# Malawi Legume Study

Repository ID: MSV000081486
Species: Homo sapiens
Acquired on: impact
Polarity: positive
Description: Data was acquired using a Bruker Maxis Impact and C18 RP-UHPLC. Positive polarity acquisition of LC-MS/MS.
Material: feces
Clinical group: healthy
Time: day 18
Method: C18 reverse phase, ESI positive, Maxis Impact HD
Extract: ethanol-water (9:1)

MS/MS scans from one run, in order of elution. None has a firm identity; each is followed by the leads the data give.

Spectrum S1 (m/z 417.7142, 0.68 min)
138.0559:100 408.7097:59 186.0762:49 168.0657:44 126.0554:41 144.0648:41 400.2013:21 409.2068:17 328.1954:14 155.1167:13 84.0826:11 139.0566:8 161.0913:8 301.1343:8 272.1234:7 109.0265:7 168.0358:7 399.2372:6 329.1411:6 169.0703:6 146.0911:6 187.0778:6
By mass alone: 161.0913 C6H13N2O3+, 84.0826 C5H10N+.

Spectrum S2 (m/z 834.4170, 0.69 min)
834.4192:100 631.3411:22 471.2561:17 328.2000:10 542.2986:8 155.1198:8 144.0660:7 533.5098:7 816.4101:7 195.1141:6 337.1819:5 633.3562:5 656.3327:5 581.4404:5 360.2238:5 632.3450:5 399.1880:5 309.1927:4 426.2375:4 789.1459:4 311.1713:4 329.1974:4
Precursor loses H2O to 816.4101, C8H13NO5 to 631.3411.

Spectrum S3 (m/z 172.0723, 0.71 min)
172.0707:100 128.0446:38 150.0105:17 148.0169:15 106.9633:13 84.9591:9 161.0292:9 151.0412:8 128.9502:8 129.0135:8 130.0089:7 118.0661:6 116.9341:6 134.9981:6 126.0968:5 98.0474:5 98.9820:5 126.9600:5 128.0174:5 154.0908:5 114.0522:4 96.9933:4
Tentatively Metronidazole, Cc1ncc([N+](=O)[O-])n1CCO (C6H9N3O3, [M+H]+).

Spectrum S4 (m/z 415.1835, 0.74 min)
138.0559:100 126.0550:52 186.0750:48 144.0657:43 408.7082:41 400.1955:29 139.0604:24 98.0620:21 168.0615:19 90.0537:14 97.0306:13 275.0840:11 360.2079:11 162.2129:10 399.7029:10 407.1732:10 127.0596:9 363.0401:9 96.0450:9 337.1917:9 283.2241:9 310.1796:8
By mass alone: 98.0620 C5H8NO+, 97.0306 C5H5O2+, 90.0537 C3H8NO2+.

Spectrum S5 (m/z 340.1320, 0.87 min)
323.1067:100[C15H19N2O4S+ (NH3 lost)] 189.0682:33 338.1077:31 324.1076:12 122.0608:8[C7H8NO+ (piece *C(N)c1ccc(O)cc1)] 107.0471:7[C2H7N2O3+] 160.0448:6[C6H10NO2S+ (piece *C1NC(C(=O)O)C(C)(C)S1)] 272.0394:6 305.0982:6[C15H17N2O3S+ (H2O + NH3 lost)] 325.1172:6 191.0801:6 295.0551:6 323.0168:6 277.0689:5 335.1063:5 292.2461:5 163.0622:5 206.9972:5 164.0894:4 317.2563:4 338.0518:4 191.0617:4[C13H7N2+]
[M+H]+ of C15H21N3O4S, probably CC1(C)SC(CNC(=O)C(N)c2ccc(O)cc2)NC1C(=O)O. (p = 0.77).
Possible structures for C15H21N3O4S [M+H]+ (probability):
  CC1(C)SC(CNC(=O)C(N)c2ccc(O)cc2)NC1C(=O)O: 0.77
  none of these: 0.23

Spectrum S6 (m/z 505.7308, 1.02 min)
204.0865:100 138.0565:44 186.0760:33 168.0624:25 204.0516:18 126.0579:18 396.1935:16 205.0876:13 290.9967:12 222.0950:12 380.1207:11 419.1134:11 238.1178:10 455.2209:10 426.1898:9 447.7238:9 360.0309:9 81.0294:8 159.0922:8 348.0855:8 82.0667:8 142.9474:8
By mass alone: 82.0667 C5H8N+.

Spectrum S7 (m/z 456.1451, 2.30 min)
439.1147:100[C19H23N2O8S+ (NH3 lost)] 349.0877:52[C16H17N2O5S+] 160.0441:50[C6H10NO2S+] 456.1419:35[C19H26N3O8S+ precursor] 280.0773:21 440.1218:18 441.1204:14 252.0865:13 255.0465:12[C10H11N2O4S+] 321.0919:11 187.0539:11 217.0550:11[C9H13O4S+] 162.0531:10 307.0965:9 411.1239:9[C18H23N2O7S+ (CH3NO lost)] 243.0475:9 146.0476:9 114.0352:8 200.0341:8 393.1153:7[C18H21N2O6S+ (CH5NO2 lost)] 190.0521:7 350.0987:6[C15H16N3O7+]
Ion formula probably C19H26N3O8S+. This scan alone may not settle the call. (p = 0.74)

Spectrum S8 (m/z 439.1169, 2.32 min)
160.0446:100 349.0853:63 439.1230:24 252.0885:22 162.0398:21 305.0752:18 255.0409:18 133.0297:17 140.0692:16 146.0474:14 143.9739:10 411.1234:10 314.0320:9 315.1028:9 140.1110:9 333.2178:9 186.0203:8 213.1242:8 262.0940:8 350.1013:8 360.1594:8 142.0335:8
Precursor loses CO to 411.1234.

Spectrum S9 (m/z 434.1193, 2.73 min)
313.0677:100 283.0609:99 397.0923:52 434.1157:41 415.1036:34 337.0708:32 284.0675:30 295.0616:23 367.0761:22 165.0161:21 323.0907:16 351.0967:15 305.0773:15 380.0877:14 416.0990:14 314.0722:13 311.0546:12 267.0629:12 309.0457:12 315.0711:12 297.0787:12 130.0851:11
Precursor loses 3 H2O to 380.0877, C5H7NO3 to 305.0773.

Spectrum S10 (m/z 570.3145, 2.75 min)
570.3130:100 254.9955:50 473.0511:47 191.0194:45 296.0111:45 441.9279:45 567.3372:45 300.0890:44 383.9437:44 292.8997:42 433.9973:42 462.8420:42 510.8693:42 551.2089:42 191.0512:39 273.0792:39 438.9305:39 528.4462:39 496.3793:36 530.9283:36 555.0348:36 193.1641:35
Ion formula probably C26H44N5O9+. This ion alone may not settle the call.

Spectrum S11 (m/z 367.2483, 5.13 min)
367.2478:100[C21H35O5+ precursor] 293.2118:36[C18H29O3+ (C3H6O2 lost)] 365.1434:30 85.0302:22[C4H5O2+] 99.0813:13[C6H11O+] 109.1021:10[C8H13+] 131.0867:8[C10H11+] 81.0689:8[C6H9+] 189.1219:8 265.2175:7[C17H29O2+] 365.2562:7 287.0535:7 151.1044:6 275.2146:6 278.7685:5 145.0998:5 214.9157:5 255.0208:5 123.1172:4[C9H15+] 127.0291:4 137.1275:4 301.0434:4
Ion formula probably C21H35O5+. This scan alone may not settle the call. (p = 0.76)

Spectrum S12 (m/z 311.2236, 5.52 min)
293.2140:100[C18H29O3+ (H2O lost)] 294.2152:20 211.1362:12[C12H19O3+] 275.1988:9 99.0811:9[C6H11O+] 311.2240:6[C18H31O4+ precursor] 125.0985:5[C8H13O+] 111.0812:4[C7H11O+]
Tentatively the lipid FA 18:3;O2 (C18H30O4, [M+H]+). (p = 0.56)

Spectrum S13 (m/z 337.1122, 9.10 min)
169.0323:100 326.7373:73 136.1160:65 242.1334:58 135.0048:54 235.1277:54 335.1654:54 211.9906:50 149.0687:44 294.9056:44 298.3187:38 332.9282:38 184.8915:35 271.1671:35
Ion formula probably C20H17O5+. This scan alone may not settle the call.

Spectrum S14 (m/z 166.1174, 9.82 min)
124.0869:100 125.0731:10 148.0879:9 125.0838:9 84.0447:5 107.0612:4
Likely formula C8H12N4 ([M+H]+, ion C8H13N4+). What was isolated is the M+1 isotope of that ion. (p = 0.89)

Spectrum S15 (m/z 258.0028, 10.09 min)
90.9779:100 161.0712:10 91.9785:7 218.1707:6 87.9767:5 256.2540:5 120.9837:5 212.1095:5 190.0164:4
Likely inorganic or metal-containing ion. This scan alone may not settle the call. (p = 0.55)

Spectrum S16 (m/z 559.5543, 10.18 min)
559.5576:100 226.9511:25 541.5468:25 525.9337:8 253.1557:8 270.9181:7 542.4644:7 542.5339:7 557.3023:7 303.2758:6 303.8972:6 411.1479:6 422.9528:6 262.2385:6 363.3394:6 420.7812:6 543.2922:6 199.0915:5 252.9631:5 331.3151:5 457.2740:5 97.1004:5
Precursor loses H2O to 541.5468. By mass alone: 97.1004 C7H13+.

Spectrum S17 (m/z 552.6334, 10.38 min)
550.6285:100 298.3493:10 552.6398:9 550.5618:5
Likely inorganic or metal-containing ion. (p = 0.80)
